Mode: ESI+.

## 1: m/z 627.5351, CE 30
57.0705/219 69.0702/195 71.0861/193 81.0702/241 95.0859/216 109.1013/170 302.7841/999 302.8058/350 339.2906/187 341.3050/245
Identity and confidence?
Unknown. Elutes at 914 s.

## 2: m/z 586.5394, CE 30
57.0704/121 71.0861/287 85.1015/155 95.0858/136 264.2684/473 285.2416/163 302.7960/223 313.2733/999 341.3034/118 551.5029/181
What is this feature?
Peaks explained: 264.2684 C18H34N+, 95.0858 C7H11+, 85.1015 C6H13+, 71.0861 C5H11+. Ion formula C35H72NO5+; adduct and structure open. Elutes at 915 s.

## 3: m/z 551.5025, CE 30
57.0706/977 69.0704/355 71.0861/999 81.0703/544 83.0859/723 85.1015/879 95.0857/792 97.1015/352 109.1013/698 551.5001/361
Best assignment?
Best ion formula, uncertain: C35H67O4+. Elutes at 915 s.

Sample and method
Acquired on: Thermo Q Exactive HF-X Orbitrap
Preparation in this study: Cells treated 24 h, MTBE/methanol lipid extraction with SPLASH LIPIDOMIX internal standard; reversed phase C30 LC, Q Exactive HF-X, polarity switching, MS 200-1400 m/z.
Method: data-dependent MS2, positive mode
Run type: pooled QC
Sample metadata: chromatography: Reversed phase; Thermo Accucore C30 (150 x 2.1mm,2.6um); material: Hep3B Cells
Dataset: Hep3B PNPLA3 wild type and PNPLA3(I148M) lipidomics
